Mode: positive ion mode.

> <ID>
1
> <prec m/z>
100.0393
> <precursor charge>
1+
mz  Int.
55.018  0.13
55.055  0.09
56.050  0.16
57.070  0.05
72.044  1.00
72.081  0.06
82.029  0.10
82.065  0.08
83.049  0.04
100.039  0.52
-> [M+H]+ of C4H5NO2; best candidate, uncertain: Succinimide, O=C1CCC(=O)N1. Estimated probability 0.56. Retention 0.0 min.
Chance of each structure for C4H5NO2 [M+H]+: Succinimide, O=C1CCC(=O)N1, p=0.56; 5-iminooxolan-2-one, N=C1CCC(=O)O1, p=0.12; not listed, p=0.32
Peak assignments: m/z 100.039 C4H6NO2+ (precursor); m/z 82.029 C4H4NO+ (H2O lost); m/z 72.044 C3H6NO+ (CO lost); m/z 56.050 C3H6N+ (CO2 lost); m/z 55.018 C3H3O+ (CH3NO lost)

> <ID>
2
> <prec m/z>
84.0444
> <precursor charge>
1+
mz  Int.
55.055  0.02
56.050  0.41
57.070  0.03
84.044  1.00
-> Ion C4H6NO+, likely [M+H]+ of C4H5NO; structure open. Estimated probability 0.80. Retention 0.2 min.
Peak assignments: m/z 84.044 C4H6NO+ (precursor); m/z 56.050 C3H6N+ (CO lost)

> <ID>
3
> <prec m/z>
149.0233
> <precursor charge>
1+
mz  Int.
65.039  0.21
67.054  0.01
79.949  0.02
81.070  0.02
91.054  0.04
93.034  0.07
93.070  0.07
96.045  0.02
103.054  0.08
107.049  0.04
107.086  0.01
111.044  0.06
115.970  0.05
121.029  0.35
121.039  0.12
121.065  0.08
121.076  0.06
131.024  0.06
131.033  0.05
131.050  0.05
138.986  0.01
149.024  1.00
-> Ion formula C8H5O3+; adduct and structure open. Retention 0.2 min.

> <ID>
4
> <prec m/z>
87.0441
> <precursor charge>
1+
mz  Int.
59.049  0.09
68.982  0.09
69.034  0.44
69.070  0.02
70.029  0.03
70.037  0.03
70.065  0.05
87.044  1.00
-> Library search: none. No formula scored well. Precursor loses H2O to 69.034, CO to 59.049. Small ions: 69.034 C4H5O+, 59.049 C3H7O+. Retention 0.2 min.

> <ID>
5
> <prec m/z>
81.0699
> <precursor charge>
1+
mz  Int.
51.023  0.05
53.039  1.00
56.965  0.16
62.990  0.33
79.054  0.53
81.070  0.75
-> Ion formula C6H9+; adduct and structure open. Retention 0.2 min.

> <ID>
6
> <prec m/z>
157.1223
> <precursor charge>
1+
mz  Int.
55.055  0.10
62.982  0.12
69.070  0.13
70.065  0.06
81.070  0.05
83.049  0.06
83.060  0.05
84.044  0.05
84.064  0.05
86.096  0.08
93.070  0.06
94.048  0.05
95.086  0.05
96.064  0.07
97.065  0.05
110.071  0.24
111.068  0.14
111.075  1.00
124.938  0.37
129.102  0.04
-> Ion formula C9H17O2+; adduct and structure open. This scan alone may not settle the call. Some main peaks are unassigned, so the spectrum may be mixed. Retention 0.2 min.

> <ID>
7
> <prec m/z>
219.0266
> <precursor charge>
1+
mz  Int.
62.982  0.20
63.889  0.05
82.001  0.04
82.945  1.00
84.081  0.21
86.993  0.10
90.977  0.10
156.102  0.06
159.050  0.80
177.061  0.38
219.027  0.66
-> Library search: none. No formula scored well. Retention 0.3 min.

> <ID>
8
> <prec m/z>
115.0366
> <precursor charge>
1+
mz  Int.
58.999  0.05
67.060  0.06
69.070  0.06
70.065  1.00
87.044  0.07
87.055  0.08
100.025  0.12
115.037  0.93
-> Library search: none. No formula scored well. Retention 0.3 min.

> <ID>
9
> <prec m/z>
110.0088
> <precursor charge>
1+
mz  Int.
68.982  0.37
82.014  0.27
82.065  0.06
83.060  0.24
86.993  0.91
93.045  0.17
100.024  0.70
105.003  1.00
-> Probably not a sample metabolite as such: magnesium adduct ion, MgC3H4NO2+. Estimated probability 0.80. Retention 0.3 min.

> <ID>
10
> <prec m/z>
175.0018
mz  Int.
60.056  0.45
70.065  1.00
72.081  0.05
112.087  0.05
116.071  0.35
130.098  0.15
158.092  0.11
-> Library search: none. No formula scored well. Retention 0.3 min.

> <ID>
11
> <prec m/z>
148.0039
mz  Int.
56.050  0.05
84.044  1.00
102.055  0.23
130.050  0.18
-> Ion formula C2H7NNaO3S+; adduct and structure open. This ion alone may not settle the call. Some main peaks are unassigned, so the spectrum may be mixed. Retention 0.3 min.

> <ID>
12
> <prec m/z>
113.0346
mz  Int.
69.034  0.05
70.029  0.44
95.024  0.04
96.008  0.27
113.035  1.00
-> Likely Uracil, O=c1cc[nH]c(=O)[nH]1 (C4H4N2O2, [M+H]+). Class: Diazines. Estimated probability 0.80. Retention 0.4 min.
Chance of each structure for C4H4N2O2 [M+H]+: Uracil, O=c1cc[nH]c(=O)[nH]1, p=0.80; not listed, p=0.20
Peak assignments: m/z 113.035 C4H5N2O2+ (precursor); m/z 96.008 C4H2NO2+ (NH3 lost); m/z 95.024 C4H3N2O+ (H2O lost); m/z 70.029 C3H4NO+ (HNCO lost)

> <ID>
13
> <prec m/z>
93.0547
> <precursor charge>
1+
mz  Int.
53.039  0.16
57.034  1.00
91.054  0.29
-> [M+H]+ of C3H8O3; best candidate, uncertain: Glycerol, OCC(O)CO. Class: Organooxygen compounds. Estimated probability 0.57. Retention 0.4 min.
Chance of each structure for C3H8O3 [M+H]+: Glycerol, OCC(O)CO, p=0.57; not listed, p=0.43
Peak assignments: m/z 57.034 C3H5O+ (2 H2O lost)

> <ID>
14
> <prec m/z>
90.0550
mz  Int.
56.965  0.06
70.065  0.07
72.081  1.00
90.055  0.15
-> Ion formula C3H8NO2+; adduct and structure open. May be an in-source fragment. Some main peaks are unassigned, so the spectrum may be mixed. Retention 0.4 min.

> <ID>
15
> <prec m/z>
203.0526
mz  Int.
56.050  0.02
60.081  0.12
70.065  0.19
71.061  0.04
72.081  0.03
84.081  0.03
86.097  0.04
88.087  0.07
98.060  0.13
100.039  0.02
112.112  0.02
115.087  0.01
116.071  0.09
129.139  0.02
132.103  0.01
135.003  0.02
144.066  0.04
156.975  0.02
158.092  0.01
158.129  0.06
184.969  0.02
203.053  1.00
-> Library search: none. No formula scored well. Small ions: 100.039 C4H6NO2+, 98.060 C5H8NO+, 71.061 C3H7N2+, 56.050 C3H6N+. Retention 0.4 min.

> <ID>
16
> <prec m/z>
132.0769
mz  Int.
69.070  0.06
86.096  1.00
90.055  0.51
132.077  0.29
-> Ion formula C4H10N3O2+; adduct and structure open. Some main peaks are unassigned, so the spectrum may be mixed. Retention 0.5 min.

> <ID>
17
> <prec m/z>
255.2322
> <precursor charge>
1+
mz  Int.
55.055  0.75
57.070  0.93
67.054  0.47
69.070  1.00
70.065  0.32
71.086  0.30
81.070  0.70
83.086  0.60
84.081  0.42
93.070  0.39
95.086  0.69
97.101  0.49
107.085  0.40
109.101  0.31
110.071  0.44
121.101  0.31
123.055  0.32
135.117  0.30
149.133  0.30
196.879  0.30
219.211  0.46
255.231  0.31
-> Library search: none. No formula scored well. Precursor loses 2 H2O to 219.211. Small ions: 109.101 C8H13+, 97.101 C7H13+, 95.086 C7H11+, 83.086 C6H11+, 81.070 C6H9+, 71.086 C5H11+, 69.070 C5H9+, 67.054 C5H7+, 57.070 C4H9+, 55.055 C4H7+. Retention 0.5 min.

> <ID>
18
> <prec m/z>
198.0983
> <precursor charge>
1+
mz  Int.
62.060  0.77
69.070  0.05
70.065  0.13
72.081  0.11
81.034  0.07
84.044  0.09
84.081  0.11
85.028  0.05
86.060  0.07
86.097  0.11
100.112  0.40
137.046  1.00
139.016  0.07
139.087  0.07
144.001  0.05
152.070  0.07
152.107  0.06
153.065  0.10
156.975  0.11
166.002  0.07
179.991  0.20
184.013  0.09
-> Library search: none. No formula scored well. Small ions: 152.107 C9H14NO+, 152.070 C8H10NO2+, 139.087 C7H11N2O+, 137.046 C5H5N4O+, 72.081 C4H10N+, 70.065 C4H8N+, 69.070 C5H9+, 62.060 C2H8NO+. Retention 0.5 min.

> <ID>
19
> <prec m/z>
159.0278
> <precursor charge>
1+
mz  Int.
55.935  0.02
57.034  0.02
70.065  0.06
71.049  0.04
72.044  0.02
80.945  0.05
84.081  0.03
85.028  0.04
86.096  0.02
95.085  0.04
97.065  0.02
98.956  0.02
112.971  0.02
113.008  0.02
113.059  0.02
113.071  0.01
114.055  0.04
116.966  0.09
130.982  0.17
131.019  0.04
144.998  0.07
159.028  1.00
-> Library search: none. No formula scored well. Precursor loses C2H2O3 to 85.028. Small ions: 85.028 C4H5O2+, 71.049 C4H7O+, 57.034 C3H5O+. Retention 0.5 min.

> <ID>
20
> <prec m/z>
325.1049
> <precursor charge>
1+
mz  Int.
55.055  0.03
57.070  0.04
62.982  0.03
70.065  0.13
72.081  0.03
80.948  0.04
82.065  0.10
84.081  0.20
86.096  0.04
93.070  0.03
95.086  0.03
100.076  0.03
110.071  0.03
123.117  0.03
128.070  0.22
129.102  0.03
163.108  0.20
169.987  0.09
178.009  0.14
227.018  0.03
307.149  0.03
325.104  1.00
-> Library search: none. No formula scored well. Small ions: 163.108 C6H15N2O3+, 129.102 C6H13N2O+, 128.070 C6H10NO2+, 123.117 C9H15+, 110.071 C5H8N3+, 100.076 C5H10NO+, 95.086 C7H11+, 93.070 C7H9+, 86.096 C5H12N+, 84.081 C5H10N+, 82.065 C5H8N+, 72.081 C4H10N+, 70.065 C4H8N+, 57.070 C4H9+, 55.055 C4H7+. Possible markers: 86.096 (leucine or isoleucine immonium), 84.081 (lysine or pipecolate immonium), 70.065 (proline immonium). Retention 0.5 min.

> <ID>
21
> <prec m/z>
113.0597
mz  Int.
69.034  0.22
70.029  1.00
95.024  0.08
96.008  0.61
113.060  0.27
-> Tentative composition C6H9O2+. May be an in-source fragment. Retention 0.5 min.

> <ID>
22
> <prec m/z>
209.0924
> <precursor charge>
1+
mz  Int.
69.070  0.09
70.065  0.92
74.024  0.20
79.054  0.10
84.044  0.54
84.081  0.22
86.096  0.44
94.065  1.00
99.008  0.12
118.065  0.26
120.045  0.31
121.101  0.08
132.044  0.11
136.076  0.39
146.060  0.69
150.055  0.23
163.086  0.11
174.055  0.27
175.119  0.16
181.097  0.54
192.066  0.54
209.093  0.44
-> Likely Kynurenine, Nc1ccccc1C(=O)CC(N)C(=O)O (C10H12N2O3, [M+H]+). Class: Organooxygen compounds. Estimated probability 0.83. Retention 0.5 min.
Chance of each structure for C10H12N2O3 [M+H]+: Kynurenine, Nc1ccccc1C(=O)CC(N)C(=O)O, p=0.83; not listed, p=0.17
Peak assignments: m/z 209.093 C10H13N2O3+ (precursor); m/z 192.066 C10H10NO3+ (NH3 lost); m/z 181.097 C9H13N2O2+ (CO lost); m/z 174.055 C10H8NO2+ (H2O + NH3 lost); m/z 163.086 C9H11N2O+ (CH2O2 lost); m/z 150.055 C8H8NO2+ (C2H5NO lost); m/z 146.060 C9H8NO+ (CH5NO2 lost); m/z 136.076 C8H10NO+ (*CC(=O)c1ccccc1N); m/z 132.044 C8H6NO+ (C2H7NO2 lost); m/z 121.101 C9H13+ (CN2O3 lost); m/z 120.045 C7H6NO+ (*C(=O)c1ccccc1N); m/z 118.065 C8H8N+ (C2H5NO3 lost); m/z 99.008 C4H3O3+ (C6H10N2 lost); m/z 94.065 C6H8N+ (*c1ccccc1N); m/z 84.081 C5H10N+ (C5H3NO3 lost); m/z 84.044 C4H6NO+ (C6H7NO2 lost); m/z 79.054 C6H7+ (C4H6N2O3 lost); m/z 74.024 C2H4NO2+ (C8H9NO lost); m/z 70.065 C4H8N+ (C6H5NO3 lost); m/z 69.070 C5H9+ (C5H4N2O3 lost)

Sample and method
Species: Mus musculus
Instrument: Q Exactive
Study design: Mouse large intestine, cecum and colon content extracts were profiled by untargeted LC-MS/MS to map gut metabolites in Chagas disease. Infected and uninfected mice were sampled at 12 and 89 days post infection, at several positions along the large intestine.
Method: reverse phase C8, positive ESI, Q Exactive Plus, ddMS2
Health: Chagas disease
Material: large intestine tissue
Time: 89 days post infection
Setting: 2.5 cm from anus
Treatment: Trypanosoma cruzi infection
Project: Mice GIMap Large-Intestine Positive
Repository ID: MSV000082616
